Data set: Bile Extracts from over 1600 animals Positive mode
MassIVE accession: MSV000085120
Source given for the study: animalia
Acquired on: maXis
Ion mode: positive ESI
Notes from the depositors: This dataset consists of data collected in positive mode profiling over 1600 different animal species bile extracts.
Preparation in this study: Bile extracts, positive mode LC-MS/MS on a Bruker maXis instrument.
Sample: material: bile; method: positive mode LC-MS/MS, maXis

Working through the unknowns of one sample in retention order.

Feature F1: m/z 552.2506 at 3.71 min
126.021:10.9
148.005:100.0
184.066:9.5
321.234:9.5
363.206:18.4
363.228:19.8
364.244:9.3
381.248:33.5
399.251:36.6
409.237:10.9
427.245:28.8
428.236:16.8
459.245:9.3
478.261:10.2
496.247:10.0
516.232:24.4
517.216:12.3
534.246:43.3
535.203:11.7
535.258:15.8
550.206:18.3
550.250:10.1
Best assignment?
Losses from the precursor: H2O to 534.246, H2O + NH3 to 517.216, 2 H2O to 516.232. No formula scored well. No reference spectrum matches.

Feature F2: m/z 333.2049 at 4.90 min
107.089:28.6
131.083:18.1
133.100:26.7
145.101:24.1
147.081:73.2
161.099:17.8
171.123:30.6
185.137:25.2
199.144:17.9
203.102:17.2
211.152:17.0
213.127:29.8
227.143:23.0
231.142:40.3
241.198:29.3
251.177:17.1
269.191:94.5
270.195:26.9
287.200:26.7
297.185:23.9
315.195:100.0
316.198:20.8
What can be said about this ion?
Likely formula C20H28O4 ([M+H]+, ion C20H29O4+). (p = 0.80).
Annotated peaks: 315.195: C20H27O3+ loss of H2O; 297.185: C20H25O2+ loss of 2 H2O; 287.200: C19H27O2+ loss of CH2O2; 269.191: C19H25O+ loss of CH2O2 + H2O; 227.143: C16H19O+ loss of C4H10O3; 213.127: C15H17O+ loss of C5H12O3; 147.081: C10H11O+ loss of C10H18O3; 145.101: C11H13+ loss of C9H16O4

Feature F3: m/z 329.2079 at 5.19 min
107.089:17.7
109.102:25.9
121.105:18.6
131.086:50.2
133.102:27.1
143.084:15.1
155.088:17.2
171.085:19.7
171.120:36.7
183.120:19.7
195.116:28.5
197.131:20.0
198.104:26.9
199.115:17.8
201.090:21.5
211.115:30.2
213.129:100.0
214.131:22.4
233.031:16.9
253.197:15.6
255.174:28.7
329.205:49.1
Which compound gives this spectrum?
Fragments with one fitting formula: 133.102 C10H13+, 131.086 C10H11+, 109.102 C8H13+. No formula scored well. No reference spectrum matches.

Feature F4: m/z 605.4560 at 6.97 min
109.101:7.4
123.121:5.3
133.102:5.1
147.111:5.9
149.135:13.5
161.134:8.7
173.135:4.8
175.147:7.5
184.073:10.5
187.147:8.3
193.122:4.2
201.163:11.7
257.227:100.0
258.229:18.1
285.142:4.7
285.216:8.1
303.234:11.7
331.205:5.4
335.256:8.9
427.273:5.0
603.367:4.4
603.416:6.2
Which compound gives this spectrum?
Ion formula probably C40H61O4+. (p = 0.70).
Annotated peaks: 331.205: C24H27O+; 303.234: C20H31O2+; 257.227: C19H29+; 201.163: C15H21+; 193.122: C12H17O2+; 175.147: C13H19+; 173.135: C13H17+; 161.134: C12H17+; 133.102: C10H13+; 109.101: C8H13+

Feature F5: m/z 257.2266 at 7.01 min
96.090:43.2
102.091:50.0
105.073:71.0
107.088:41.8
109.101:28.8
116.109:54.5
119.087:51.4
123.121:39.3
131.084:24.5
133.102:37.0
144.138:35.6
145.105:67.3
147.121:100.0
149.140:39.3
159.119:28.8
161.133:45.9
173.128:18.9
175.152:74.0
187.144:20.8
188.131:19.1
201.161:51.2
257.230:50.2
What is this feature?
Fragments with one fitting formula: 161.133 C12H17+, 133.102 C10H13+. No formula scored well. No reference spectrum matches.

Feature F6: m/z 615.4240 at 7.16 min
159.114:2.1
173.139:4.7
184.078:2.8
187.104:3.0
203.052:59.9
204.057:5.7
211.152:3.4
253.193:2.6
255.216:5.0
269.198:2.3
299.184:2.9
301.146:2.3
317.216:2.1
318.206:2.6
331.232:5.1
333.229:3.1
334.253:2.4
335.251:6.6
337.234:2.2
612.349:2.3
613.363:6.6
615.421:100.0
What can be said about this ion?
Ion formula probably C31H62NNaO7P+. What was isolated is the M+1 isotope of that ion.

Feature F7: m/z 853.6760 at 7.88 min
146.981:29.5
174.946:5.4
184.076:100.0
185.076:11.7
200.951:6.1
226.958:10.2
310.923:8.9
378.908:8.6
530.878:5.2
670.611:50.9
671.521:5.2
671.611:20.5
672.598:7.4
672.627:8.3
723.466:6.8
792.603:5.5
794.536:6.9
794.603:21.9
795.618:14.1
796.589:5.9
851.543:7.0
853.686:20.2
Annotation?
Ion formula probably C49H94N2O7P+. (p = 0.59).
Annotated peaks: 853.686: C49H94N2O7P+ (precursor); 794.603: C46H85NO7P+ loss of C3H9N; 672.598: C43H78NO4+ loss of C6H16NO3P; 184.076: C12H10NO+

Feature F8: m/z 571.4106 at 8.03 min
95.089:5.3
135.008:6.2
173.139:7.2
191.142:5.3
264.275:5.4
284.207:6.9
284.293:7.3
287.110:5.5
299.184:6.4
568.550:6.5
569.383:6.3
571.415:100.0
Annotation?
Ion formula probably C30H61NaO6P+. This ion alone may not settle the call.

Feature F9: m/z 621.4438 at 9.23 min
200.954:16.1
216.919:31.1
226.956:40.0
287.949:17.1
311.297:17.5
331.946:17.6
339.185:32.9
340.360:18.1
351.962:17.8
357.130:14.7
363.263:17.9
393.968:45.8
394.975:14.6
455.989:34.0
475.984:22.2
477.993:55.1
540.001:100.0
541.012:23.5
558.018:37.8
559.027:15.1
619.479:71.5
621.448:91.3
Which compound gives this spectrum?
Ion formula probably C38H62NaO5+. This ion alone may not settle the call. Much of the strong signal is not assigned to this ion.

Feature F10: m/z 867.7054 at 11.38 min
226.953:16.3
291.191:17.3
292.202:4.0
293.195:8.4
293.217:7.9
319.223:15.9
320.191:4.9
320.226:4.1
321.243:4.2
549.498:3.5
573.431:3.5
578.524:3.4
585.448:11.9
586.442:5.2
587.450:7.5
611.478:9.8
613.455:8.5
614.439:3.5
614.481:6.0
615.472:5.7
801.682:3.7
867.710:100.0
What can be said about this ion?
Ion formula probably C53H96NaO7+. A better scan would help confirm this.
